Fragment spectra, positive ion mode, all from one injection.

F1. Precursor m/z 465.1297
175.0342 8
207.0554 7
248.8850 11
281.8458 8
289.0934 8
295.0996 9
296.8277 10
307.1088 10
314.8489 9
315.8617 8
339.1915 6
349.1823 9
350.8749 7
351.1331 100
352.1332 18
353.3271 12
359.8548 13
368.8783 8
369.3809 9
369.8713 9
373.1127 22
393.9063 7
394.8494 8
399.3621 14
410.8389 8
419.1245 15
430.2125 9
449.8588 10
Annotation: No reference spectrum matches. Formula candidates: C25H25N2O3S2+, score 0.23. Losses from the precursor: CH2O2 to 419.1245. RT = 2.0 min

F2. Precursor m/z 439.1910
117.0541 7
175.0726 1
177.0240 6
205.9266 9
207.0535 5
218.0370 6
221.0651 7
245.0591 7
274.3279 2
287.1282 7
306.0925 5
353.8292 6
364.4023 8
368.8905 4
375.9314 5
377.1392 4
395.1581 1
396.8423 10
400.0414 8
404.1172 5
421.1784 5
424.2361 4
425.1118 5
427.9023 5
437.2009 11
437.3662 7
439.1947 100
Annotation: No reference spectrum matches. No confident formula. Losses from the precursor: H2O to 421.1784. Low-mass fragments fit 117.0541 C5H9O3+. RT = 2.4 min

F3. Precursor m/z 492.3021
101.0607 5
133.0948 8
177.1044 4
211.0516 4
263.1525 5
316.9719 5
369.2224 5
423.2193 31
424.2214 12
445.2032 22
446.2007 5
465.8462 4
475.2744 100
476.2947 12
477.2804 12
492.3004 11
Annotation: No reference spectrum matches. No confident formula. Losses from the precursor: NH3 to 475.2744. RT = 2.4 min

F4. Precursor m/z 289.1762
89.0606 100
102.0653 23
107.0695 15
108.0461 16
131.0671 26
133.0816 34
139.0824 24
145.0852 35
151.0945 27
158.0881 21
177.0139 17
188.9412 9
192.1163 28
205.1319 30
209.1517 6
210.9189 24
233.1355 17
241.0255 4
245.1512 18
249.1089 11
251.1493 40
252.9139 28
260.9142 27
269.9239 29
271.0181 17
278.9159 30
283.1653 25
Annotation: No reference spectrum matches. No confident formula. Low-mass fragments fit 107.0695 C4H11O3+, 89.0606 C4H9O2+. RT = 2.8 min

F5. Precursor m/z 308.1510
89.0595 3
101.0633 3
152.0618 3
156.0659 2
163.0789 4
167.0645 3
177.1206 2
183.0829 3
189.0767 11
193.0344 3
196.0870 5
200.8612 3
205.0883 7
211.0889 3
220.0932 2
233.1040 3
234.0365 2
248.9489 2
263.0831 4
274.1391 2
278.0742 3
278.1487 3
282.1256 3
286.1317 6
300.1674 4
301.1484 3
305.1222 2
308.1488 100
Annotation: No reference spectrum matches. No confident formula. Low-mass fragments fit 89.0595 C4H9O2+. RT = 2.8 min

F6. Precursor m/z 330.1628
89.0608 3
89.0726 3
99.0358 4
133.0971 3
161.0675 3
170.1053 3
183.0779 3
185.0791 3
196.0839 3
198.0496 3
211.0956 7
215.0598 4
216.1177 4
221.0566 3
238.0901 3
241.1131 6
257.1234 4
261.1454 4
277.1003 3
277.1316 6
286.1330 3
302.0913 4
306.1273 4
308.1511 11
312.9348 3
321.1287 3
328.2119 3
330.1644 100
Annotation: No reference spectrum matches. No confident formula. Low-mass fragments fit 89.0726 C3H9N2O+, 89.0608 C4H9O2+. RT = 2.9 min

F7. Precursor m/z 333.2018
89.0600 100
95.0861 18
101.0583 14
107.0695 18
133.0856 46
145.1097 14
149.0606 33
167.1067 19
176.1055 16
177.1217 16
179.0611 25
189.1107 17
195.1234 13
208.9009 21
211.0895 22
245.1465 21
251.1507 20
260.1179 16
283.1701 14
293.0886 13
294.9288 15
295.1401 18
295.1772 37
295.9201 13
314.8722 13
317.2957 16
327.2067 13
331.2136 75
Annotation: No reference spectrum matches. No confident formula. Low-mass fragments fit 107.0695 C4H11O3+, 95.0861 C7H11+, 89.0600 C4H9O2+. RT = 2.9 min

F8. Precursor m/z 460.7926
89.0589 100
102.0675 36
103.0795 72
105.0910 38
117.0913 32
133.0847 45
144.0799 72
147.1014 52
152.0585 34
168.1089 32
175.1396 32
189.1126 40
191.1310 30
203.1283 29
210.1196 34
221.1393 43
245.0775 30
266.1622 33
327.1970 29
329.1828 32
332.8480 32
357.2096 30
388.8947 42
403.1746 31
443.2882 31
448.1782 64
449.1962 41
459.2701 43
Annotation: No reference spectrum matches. No confident formula. Low-mass fragments fit 105.0910 C5H13O2+, 89.0589 C4H9O2+. RT = 4.2 min

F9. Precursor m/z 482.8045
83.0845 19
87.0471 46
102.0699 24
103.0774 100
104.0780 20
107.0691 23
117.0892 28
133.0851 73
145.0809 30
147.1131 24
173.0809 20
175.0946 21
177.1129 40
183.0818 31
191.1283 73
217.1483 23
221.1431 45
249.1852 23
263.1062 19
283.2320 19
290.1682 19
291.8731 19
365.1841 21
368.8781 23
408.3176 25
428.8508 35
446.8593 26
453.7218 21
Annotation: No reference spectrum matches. No confident formula. Low-mass fragments fit 107.0691 C4H11O3+, 83.0845 C6H11+. RT = 4.3 min

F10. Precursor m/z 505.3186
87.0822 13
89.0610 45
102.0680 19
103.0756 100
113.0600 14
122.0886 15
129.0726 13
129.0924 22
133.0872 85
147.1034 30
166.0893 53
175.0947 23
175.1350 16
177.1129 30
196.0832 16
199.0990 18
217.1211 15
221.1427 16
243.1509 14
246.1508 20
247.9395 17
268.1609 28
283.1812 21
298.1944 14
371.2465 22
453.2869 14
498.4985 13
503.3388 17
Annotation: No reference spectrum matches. No confident formula. Low-mass fragments fit 89.0610 C4H9O2+, 87.0822 C5H11O+. RT = 4.3 min

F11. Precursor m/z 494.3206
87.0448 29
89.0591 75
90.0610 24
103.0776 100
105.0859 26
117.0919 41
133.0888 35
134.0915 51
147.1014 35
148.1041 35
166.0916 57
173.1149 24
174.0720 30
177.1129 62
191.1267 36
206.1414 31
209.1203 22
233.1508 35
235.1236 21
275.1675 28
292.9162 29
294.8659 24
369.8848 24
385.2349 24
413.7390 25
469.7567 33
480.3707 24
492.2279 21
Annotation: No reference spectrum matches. No confident formula. Low-mass fragments fit 89.0591 C4H9O2+, 87.0448 C4H7O2+. RT = 4.3 min

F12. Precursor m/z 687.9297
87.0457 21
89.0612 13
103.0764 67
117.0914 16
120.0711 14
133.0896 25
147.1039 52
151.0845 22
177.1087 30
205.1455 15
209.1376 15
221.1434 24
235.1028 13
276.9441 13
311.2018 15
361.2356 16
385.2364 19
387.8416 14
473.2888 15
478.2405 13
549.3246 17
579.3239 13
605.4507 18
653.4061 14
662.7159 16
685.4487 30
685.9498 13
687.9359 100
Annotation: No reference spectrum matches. No confident formula. Low-mass fragments fit 89.0612 C4H9O2+, 87.0457 C4H7O2+. RT = 4.6 min

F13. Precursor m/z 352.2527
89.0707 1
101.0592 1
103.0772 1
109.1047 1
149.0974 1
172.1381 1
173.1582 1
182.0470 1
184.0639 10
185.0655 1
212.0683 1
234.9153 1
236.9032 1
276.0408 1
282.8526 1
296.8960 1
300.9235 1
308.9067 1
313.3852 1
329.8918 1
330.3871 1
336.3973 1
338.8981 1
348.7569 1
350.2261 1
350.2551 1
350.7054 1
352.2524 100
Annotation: Best ion formula, uncertain: C17H38NO4S+. RT = 4.8 min.
Ranked candidates for C17H37NO4S [M+H]+: dodecyl-(2-hydroxy-3-sulfopropyl)-dimethylazanium, CCCCCCCCCCCC[N+](C)(C)CC(O)CS(=O)(=O)[O-] 0.38 | not listed 0.62
Peaks: 352.2524: precursor | 184.0639: C5H14NO4S+ (C12H24 lost) | 149.0974: C10H13O+ | 103.0772: C5H11O2+ | 101.0592: C5H9O2+

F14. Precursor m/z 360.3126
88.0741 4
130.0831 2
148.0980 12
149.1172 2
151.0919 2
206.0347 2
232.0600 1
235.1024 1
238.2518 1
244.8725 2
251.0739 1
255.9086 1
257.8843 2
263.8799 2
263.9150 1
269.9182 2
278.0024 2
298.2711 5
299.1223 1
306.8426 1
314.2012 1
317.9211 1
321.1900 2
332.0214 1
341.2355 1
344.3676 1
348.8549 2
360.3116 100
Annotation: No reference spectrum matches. Formula candidates: C20H42NO4+, score 0.09. Low-mass fragments fit 88.0741 C4H10NO+. RT = 5.3 min

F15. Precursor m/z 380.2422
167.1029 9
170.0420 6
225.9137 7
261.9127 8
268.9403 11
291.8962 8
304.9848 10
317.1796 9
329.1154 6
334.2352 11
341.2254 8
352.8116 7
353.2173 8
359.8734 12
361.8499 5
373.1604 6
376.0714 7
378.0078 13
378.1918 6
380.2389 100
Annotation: Best ion formula, uncertain: C19H35NNaO5+. This ion alone may not settle the call. RT = 5.9 min

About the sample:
Organism: Homo sapiens
Mass spectrometer: maXis
Run details: clinical group: healthy; extract: ethanol-water 1:1; method: C18 reverse phase, ESI positive, maXis; material: facial skin swab
Title: Shiseido skin samples
Tags: skin, beauty products
